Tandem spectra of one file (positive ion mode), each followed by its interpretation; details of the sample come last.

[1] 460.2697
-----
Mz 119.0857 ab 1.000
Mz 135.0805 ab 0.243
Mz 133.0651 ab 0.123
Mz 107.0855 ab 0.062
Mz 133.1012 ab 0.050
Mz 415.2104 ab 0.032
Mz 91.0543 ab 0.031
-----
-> Ion formula probably C26H38NO6+. A better scan would help confirm this. Confidence 0.88. RT = 5.0 min.
Peak assignments: 135.0805: C9H11O+; 133.1012: C10H13+; 133.0651: C9H9O+; 119.0857: C9H11+; 107.0855: C8H11+

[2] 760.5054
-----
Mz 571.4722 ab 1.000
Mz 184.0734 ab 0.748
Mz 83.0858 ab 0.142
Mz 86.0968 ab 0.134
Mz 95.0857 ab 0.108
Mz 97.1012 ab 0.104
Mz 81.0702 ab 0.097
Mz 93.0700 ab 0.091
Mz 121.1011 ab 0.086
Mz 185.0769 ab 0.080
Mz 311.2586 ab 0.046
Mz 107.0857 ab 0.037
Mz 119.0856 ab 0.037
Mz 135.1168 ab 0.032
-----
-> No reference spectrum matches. No confident formula. Small ions: 121.1011 C9H13+, 97.1012 C7H13+, 95.0857 C7H11+, 93.0700 C7H9+, 86.0968 C5H12N+, 83.0858 C6H11+, 81.0702 C6H9+. RT = 5.0 min

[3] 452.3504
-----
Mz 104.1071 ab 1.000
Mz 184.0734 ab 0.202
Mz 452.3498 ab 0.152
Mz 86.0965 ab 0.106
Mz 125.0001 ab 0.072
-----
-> [M+H]+ of C23H50NO5P; a weak lead is 8-decoxyoctyl 2-(trimethylazaniumyl)ethyl phosphate, CCCCCCCCCCOCCCCCCCCOP(=O)([O-])OCC[N+](C)(C)C or something close to it. Confidence 0.50. RT = 5.0 min.
Peak assignments: 452.3498: C23H51NO5P+ (precursor); 184.0734: C5H15NO4P+; 125.0001: C2H6O4P+; 104.1071: C5H14NO+; 86.0965: C5H12N+

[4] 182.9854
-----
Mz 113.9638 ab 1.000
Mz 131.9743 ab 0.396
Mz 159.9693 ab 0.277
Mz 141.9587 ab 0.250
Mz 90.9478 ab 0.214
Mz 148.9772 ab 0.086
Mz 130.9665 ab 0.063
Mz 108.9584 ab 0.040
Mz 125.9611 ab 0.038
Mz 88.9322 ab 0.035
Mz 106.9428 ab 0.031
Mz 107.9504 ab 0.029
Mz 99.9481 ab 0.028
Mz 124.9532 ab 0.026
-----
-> Likely iron adduct ion: FeC5H7N2O2+. Confidence 0.91. RT = 5.1 min

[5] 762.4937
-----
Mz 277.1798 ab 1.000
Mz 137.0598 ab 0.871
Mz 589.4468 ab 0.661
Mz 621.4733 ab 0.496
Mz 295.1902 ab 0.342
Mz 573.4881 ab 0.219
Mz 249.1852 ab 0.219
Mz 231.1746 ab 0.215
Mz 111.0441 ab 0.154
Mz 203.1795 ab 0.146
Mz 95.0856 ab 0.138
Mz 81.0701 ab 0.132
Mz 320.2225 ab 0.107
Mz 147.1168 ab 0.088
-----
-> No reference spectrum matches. No confident formula. Precursor loses C2H8NO4P to 621.4733. Small ions: 147.1168 C11H15+, 111.0441 C6H7O2+, 95.0856 C7H11+, 81.0701 C6H9+. RT = 5.1 min

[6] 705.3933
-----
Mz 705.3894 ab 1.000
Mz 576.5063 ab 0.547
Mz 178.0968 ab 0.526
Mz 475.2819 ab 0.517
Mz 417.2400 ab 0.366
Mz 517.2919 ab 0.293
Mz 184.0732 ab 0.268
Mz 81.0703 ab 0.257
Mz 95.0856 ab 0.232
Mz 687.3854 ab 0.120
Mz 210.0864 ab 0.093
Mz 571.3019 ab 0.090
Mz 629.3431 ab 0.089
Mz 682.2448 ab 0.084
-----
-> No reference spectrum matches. No confident formula. Small ions: 95.0856 C7H11+, 81.0703 C6H9+. RT = 5.1 min

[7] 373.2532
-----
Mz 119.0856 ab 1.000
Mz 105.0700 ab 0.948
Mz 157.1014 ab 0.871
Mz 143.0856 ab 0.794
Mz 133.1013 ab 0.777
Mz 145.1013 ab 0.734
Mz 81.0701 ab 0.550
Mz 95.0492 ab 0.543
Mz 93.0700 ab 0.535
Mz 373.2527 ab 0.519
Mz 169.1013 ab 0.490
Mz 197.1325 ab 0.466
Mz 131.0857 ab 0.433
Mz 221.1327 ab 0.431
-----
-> Ion formula probably C27H33O+. Another ion of the same compound would help confirm this. Confidence 0.80. RT = 5.1 min.
Peak assignments: 373.2527: C27H33O+ (precursor); 221.1327: C17H17+; 197.1325: C15H17+; 169.1013: C13H13+; 157.1014: C12H13+; 145.1013: C11H13+; 143.0856: C11H11+; 133.1013: C10H13+; 131.0857: C10H11+; 119.0856: C9H11+; 105.0700: C8H9+; 95.0492: C6H7O+; 93.0700: C7H9+; 81.0701: C6H9+

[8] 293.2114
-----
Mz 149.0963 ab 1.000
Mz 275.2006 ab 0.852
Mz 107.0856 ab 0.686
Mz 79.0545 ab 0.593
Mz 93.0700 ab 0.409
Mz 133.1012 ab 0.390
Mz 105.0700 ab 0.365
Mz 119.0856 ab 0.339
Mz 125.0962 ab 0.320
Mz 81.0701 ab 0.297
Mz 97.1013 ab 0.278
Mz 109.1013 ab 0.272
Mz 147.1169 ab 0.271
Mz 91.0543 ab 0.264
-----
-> A weak lead: FA 18:4;O, C18H28O3, [M+H]+. Confidence 0.54. RT = 5.1 min.
Peak assignments: 275.2006: C18H27O2+ loss of H2O; 149.0963: C10H13O+; 147.1169: C11H15+; 133.1012: C10H13+; 125.0962: C8H13O+; 119.0856: C9H11+; 109.1013: C8H13+; 107.0856: C8H11+; 105.0700: C8H9+; 97.1013: C7H13+; 93.0700: C7H9+; 91.0543: C7H7+; 81.0701: C6H9+; 79.0545: C6H7+

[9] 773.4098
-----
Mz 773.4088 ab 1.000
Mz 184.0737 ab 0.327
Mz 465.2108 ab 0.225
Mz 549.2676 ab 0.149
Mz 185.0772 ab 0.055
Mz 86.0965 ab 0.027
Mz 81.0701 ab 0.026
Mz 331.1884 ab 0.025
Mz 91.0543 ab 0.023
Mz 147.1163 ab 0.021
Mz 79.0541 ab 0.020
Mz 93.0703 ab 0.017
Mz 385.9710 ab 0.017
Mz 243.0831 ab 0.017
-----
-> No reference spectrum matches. No confident formula. Small ions: 93.0703 C7H9+, 91.0543 C7H7+, 86.0965 C5H12N+, 81.0701 C6H9+, 79.0541 C6H7+. RT = 5.2 min

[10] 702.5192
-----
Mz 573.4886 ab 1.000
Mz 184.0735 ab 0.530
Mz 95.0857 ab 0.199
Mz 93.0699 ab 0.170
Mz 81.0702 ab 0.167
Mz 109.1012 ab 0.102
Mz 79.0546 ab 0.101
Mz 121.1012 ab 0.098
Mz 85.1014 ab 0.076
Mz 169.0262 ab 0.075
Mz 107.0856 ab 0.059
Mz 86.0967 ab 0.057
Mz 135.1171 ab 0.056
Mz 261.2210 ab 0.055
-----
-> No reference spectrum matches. No confident formula. Small ions: 135.1171 C10H15+, 121.1012 C9H13+, 109.1012 C8H13+, 107.0856 C8H11+, 95.0857 C7H11+, 93.0699 C7H9+, 86.0967 C5H12N+, 85.1014 C6H13+, 81.0702 C6H9+, 79.0546 C6H7+. RT = 5.2 min

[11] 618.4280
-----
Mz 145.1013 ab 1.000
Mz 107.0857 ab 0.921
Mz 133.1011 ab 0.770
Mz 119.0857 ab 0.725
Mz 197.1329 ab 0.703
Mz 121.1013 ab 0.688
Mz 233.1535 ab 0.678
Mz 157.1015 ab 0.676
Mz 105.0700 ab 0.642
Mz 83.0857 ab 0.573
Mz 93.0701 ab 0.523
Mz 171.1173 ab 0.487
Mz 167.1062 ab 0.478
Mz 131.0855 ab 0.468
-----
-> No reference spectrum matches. Tentative formulas, best first: C36H61NO5P+ 0.17. Small ions: 171.1173 C13H15+, 157.1015 C12H13+, 145.1013 C11H13+, 133.1011 C10H13+, 131.0855 C10H11+, 121.1013 C9H13+, 119.0857 C9H11+, 107.0857 C8H11+, 105.0700 C8H9+, 93.0701 C7H9+, 83.0857 C6H11+. RT = 5.2 min

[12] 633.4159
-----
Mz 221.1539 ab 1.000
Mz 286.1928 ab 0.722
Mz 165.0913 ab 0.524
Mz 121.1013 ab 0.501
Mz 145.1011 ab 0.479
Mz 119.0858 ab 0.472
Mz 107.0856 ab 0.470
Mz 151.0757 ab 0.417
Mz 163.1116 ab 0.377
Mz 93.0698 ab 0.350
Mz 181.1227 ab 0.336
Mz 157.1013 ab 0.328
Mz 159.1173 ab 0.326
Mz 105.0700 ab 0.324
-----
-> Ion formula probably C40H57O6+. Confidence 0.64. RT = 5.2 min.
Peak assignments: 286.1928: C19H26O2+•; 221.1539: C14H21O2+; 181.1227: C11H17O2+; 165.0913: C10H13O2+; 163.1116: C11H15O+; 159.1173: C12H15+; 157.1013: C12H13+; 151.0757: C9H11O2+; 145.1011: C11H13+; 121.1013: C9H13+; 119.0858: C9H11+; 107.0856: C8H11+; 105.0700: C8H9+; 93.0698: C7H9+

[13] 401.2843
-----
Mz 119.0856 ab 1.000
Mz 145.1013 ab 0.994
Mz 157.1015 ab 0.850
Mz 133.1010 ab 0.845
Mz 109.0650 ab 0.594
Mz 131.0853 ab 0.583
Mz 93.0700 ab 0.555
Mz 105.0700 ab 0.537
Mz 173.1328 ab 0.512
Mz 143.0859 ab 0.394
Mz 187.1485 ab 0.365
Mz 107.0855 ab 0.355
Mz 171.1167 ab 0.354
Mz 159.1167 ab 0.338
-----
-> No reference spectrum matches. Tentative formulas, best first: C29H37O+ 0.90. If C29H37O+: fragments: 187.1485 C14H19+, 173.1328 C13H17+, 171.1167 C13H15+, 159.1167 C12H15+, 157.1015 C12H13+, 145.1013 C11H13+, 143.0859 C11H11+, 133.1010 C10H13+, 131.0853 C10H11+, 119.0856 C9H11+, 109.0650 C7H9O+, 107.0855 C8H11+, 105.0700 C8H9+, 93.0700 C7H9+. RT = 5.2 min

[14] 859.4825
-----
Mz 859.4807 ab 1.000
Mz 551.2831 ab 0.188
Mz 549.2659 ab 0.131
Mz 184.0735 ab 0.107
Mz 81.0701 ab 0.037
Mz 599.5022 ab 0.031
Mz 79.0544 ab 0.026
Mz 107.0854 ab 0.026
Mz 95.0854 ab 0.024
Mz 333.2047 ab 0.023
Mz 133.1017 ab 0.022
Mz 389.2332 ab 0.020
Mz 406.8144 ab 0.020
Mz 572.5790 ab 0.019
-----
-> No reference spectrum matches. No confident formula. Small ions: 133.1017 C10H13+, 107.0854 C8H11+, 95.0854 C7H11+, 81.0701 C6H9+, 79.0544 C6H7+. RT = 5.2 min

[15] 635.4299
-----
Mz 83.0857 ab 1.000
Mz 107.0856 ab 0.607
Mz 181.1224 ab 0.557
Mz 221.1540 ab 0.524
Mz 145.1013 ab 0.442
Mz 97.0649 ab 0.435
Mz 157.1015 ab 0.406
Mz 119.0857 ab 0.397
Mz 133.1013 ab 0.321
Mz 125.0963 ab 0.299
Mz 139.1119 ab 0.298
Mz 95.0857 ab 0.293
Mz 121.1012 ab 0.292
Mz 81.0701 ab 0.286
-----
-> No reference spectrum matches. Tentative formulas, best first: C40H59O6+ 0.25; C33H64O9P+ 0.22. Small ions: 157.1015 C12H13+, 145.1013 C11H13+, 139.1119 C9H15O+, 133.1013 C10H13+, 125.0963 C8H13O+, 121.1012 C9H13+, 119.0857 C9H11+, 107.0856 C8H11+, 97.0649 C6H9O+, 95.0857 C7H11+, 83.0857 C6H11+, 81.0701 C6H9+. RT = 5.3 min

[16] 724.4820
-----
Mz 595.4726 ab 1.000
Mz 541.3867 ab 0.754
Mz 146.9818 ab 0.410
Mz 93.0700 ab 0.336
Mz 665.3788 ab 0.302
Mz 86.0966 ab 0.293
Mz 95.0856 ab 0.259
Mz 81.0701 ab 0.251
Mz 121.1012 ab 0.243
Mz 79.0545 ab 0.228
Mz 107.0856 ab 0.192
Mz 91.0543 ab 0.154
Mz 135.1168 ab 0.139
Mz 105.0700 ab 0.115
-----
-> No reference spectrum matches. No confident formula. Small ions: 135.1168 C10H15+, 121.1012 C9H13+, 107.0856 C8H11+, 105.0700 C8H9+, 95.0856 C7H11+, 93.0700 C7H9+, 91.0543 C7H7+, 86.0966 C5H12N+, 81.0701 C6H9+, 79.0545 C6H7+. Often a marker: 91.0543 (benzyl or tropylium); isomers are possible. RT = 5.3 min

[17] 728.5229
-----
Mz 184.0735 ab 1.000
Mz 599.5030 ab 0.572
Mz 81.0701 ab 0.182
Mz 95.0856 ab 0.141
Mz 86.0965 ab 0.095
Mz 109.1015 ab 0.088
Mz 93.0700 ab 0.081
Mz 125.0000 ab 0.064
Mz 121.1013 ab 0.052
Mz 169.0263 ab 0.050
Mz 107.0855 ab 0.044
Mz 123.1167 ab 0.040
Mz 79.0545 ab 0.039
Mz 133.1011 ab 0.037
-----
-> Ion formula probably C40H75NO8P+. Confidence 0.58. RT = 5.3 min.
Peak assignments: 599.5030: C39H67O4+; 184.0735: C5H15NO4P+; 169.0263: C4H10O5P+; 125.0000: C2H6O4P+; 121.1013: C9H13+; 109.1015: C8H13+; 107.0855: C8H11+; 95.0856: C7H11+; 93.0700: C7H9+; 86.0965: C5H12N+; 81.0701: C6H9+

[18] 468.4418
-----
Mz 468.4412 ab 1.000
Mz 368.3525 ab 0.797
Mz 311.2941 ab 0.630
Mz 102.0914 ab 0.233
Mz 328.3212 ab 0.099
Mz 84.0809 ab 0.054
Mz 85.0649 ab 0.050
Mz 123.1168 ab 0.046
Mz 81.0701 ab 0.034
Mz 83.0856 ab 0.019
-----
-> [M+H]+ of C29H57NO3; probably CCCCCCCCCCCCCCCCCC(=O)OCCN1C(C)(C)CC(O)CC1(C)C or a near isomer. Confidence 0.71. RT = 5.4 min.
Peak assignments: 468.4412: C29H58NO3+ (precursor); 368.3525: C23H46NO2+; 328.3212: C20H42NO2+; 311.2941: C20H39O2+; 123.1168: C9H15+; 102.0914: C5H12NO+; 85.0649: C5H9O+; 84.0809: C5H10N+; 81.0701: C6H9+
Structure candidates for C29H57NO3 [M+H]+, most likely first: CCCCCCCCCCCCCCCCCC(=O)OCCN1C(C)(C)CC(O)CC1(C)C, p=71%; something else, p=29%

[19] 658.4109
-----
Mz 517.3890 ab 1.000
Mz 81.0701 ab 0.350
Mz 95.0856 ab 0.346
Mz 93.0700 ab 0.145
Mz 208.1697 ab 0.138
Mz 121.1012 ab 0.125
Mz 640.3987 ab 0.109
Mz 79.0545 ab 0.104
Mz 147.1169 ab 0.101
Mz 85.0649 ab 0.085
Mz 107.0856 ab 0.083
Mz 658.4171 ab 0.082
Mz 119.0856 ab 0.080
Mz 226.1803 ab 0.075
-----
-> Ion formula probably C34H61NO9P+. RT = 5.4 min.
Peak assignments: 640.3987: C34H59NO8P+ loss of H2O; 517.3890: C32H53O5+; 226.1803: C13H24NO2+; 208.1697: C13H22NO+; 147.1169: C11H15+; 121.1012: C9H13+; 119.0856: C9H11+; 107.0856: C8H11+; 95.0856: C7H11+; 93.0700: C7H9+; 85.0649: C5H9O+; 81.0701: C6H9+; 79.0545: C6H7+

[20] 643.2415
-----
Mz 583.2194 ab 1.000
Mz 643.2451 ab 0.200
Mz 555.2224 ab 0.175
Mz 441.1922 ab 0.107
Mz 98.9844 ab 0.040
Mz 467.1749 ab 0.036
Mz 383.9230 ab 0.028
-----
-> Likely formula C34H34N4O9 ([M+H]+, ion C34H35N4O9+). Confidence 0.83. RT = 5.4 min.
Peak assignments: 643.2451: C34H35N4O9+ (precursor); 583.2194: C32H31N4O7+ loss of C2H4O2; 555.2224: C31H31N4O6+ loss of C3H4O3

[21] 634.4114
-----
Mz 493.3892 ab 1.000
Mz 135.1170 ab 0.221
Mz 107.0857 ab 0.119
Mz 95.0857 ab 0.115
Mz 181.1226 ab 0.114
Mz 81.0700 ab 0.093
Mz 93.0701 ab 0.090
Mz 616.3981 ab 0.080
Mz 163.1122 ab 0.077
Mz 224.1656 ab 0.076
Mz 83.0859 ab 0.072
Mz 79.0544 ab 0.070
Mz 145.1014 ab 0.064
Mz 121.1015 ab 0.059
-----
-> Ion formula probably C32H61NO9P+. Confidence 0.77. RT = 5.4 min.
Peak assignments: 616.3981: C32H59NO8P+ loss of H2O; 493.3892: C30H53O5+; 224.1656: C13H22NO2+; 181.1226: C11H17O2+; 163.1122: C11H15O+; 145.1014: C11H13+; 135.1170: C10H15+; 121.1015: C9H13+; 107.0857: C8H11+; 95.0857: C7H11+; 93.0701: C7H9+; 83.0859: C6H11+; 81.0700: C6H9+; 79.0544: C6H7+

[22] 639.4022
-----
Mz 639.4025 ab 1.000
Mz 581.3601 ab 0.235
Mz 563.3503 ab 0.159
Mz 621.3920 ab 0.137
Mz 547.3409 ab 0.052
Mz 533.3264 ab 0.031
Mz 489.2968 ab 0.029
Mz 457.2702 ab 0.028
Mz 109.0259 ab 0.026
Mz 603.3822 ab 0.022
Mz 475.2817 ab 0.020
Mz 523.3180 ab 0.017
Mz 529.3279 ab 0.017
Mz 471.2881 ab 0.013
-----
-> Likely formula C40H56O5 ([M+Na]+, ion C40H56NaO5+). Another ion of the same compound would help confirm this. Confidence 0.75. RT = 5.4 min.
Peak assignments: 639.4025: C40H56NaO5+ (precursor); 621.3920: C40H54NaO4+ loss of H2O; 581.3601: C37H50NaO4+ loss of C3H6O; 533.3264: C34H45O5+; 529.3279: C33H46NaO4+; 523.3180: C34H44NaO3+; 489.2968: C30H42NaO4+; 475.2817: C29H40NaO4+; 457.2702: C29H38NaO3+; 109.0259: C4H6NaO2+

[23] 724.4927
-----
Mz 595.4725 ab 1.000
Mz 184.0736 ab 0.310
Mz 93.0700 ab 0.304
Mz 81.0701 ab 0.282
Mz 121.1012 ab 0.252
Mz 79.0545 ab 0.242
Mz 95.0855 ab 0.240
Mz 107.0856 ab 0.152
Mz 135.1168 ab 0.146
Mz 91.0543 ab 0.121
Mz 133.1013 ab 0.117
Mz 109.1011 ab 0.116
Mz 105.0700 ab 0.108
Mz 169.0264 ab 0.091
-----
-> Ion formula probably C40H71NO8P+. Confidence 0.86. RT = 5.4 min.
Peak assignments: 184.0736: C5H15NO4P+; 169.0264: C4H10O5P+; 135.1168: C10H15+; 133.1013: C10H13+; 121.1012: C9H13+; 109.1011: C8H13+; 107.0856: C8H11+; 105.0700: C8H9+; 95.0855: C7H11+; 93.0700: C7H9+; 91.0543: C7H7+; 81.0701: C6H9+; 79.0545: C6H7+

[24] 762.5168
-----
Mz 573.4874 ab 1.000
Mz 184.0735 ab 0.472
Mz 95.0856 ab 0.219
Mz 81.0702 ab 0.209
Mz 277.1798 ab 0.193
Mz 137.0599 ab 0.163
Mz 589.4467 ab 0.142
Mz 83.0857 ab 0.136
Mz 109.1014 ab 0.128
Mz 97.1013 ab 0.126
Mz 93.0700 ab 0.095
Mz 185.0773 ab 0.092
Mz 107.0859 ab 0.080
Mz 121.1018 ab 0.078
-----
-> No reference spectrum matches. No confident formula. Small ions: 121.1018 C9H13+, 109.1014 C8H13+, 107.0859 C8H11+, 97.1013 C7H13+, 95.0856 C7H11+, 93.0700 C7H9+, 83.0857 C6H11+, 81.0702 C6H9+. RT = 5.5 min

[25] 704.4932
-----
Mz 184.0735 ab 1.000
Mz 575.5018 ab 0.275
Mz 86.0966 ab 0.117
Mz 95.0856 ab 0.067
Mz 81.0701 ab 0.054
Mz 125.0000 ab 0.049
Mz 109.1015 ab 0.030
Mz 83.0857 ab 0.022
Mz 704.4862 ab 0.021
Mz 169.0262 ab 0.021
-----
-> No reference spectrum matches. No confident formula. Small ions: 95.0856 C7H11+, 86.0966 C5H12N+, 81.0701 C6H9+. RT = 5.5 min

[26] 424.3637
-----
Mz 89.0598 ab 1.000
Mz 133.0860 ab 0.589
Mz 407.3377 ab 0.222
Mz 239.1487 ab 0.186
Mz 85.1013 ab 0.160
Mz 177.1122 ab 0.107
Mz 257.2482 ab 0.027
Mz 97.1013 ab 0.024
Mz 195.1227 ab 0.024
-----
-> [M+NH4]+ of C22H46O6; probably Laureth-5, CCCCCCCCCCCCOCCOCCOCCOCCOCCO or a near isomer. Class: Organooxygen compounds. Confidence 0.82. RT = 5.5 min.
Peak assignments: 407.3377: C22H47O6+ loss of NH3; 239.1487: C10H23O6+; 85.1013: C6H13+
Structure candidates for C22H46O6 [M+NH4]+, most likely first: Laureth-5, CCCCCCCCCCCCOCCOCCOCCOCCOCCO, p=82%; something else, p=18%

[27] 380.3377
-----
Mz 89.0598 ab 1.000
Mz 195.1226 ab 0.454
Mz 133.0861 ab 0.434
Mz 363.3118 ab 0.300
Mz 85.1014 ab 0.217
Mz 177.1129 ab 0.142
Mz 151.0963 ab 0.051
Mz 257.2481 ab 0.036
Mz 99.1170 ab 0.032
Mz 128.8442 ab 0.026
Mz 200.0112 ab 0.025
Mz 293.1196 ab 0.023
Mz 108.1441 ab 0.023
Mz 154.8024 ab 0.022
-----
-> [M+NH4]+ of C20H42O5; probably 3,6,9,12-Tetraoxatetracosan-1-ol, CCCCCCCCCCCCOCCOCCOCCOCCO or a near isomer. Confidence 0.82. RT = 5.5 min.
Peak assignments: 363.3118: C20H43O5+ loss of NH3; 195.1226: C8H19O5+; 151.0963: C6H15O4+; 85.1014: C6H13+
Structure candidates for C20H42O5 [M+NH4]+, most likely first: 3,6,9,12-Tetraoxatetracosan-1-ol, CCCCCCCCCCCCOCCOCCOCCOCCO, p=82%; 2-[2-[2-[2-(3-methylundecoxy)ethoxy]ethoxy]ethoxy]ethanol, CCCCCCCCC(C)CCOCCOCCOCCOCCO, p=6%; something else, p=12%

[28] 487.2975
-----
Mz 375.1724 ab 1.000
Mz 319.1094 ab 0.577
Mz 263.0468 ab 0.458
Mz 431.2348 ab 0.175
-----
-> [M+H]+ of C29H43O4P; best candidate, uncertain: CC(C)(C)c1cc2c(c(C(C)(C)C)c1)OP(=O)(O)Oc1c(cc(C(C)(C)C)cc1C(C)(C)C)C2. Confidence 0.54. RT = 5.5 min.
Peak assignments: 431.2348: C25H36O4P+ loss of C4H8; 375.1724: C21H28O4P+; 319.1094: C17H20O4P+; 263.0468: C13H12O4P+
Structure candidates for C29H43O4P [M+H]+, most likely first: CC(C)(C)c1cc2c(c(C(C)(C)C)c1)OP(=O)(O)Oc1c(cc(C(C)(C)C)cc1C(C)(C)C)C2, p=54%; CC(C)(C)c1ccc2c(C(C)(C)C)c1Cc1c(C(C)(C)C)ccc(c1C(C)(C)C)OP(=O)(O)O2, p=4%; COP1(=O)Oc2c(cc(C(C)(C)C)cc2C(C)(C)C)-c2cc(C(C)(C)C)cc(C(C)(C)C)c2O1, p=4%; CC(C)(C)c1cc2c(c(C(C)(C)C)c1)Cc1c(cc(C(C)(C)C)cc1C(C)(C)C)OP(=O)(O)O2, p=4%; something else, p=34%

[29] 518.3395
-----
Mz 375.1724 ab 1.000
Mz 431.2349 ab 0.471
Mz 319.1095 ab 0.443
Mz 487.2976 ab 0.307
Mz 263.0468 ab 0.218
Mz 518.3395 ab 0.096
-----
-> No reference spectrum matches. Tentative formulas, best first: C30H49NO4P+ 0.41. Precursor loses CH5N to 487.2976. RT = 5.5 min

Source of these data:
Source: Cucumis melo
Acquired on: Q Exactive
Sample: treatment: Bacillus FZB42; material: leaf 2
Study: bacterized plants
MassIVE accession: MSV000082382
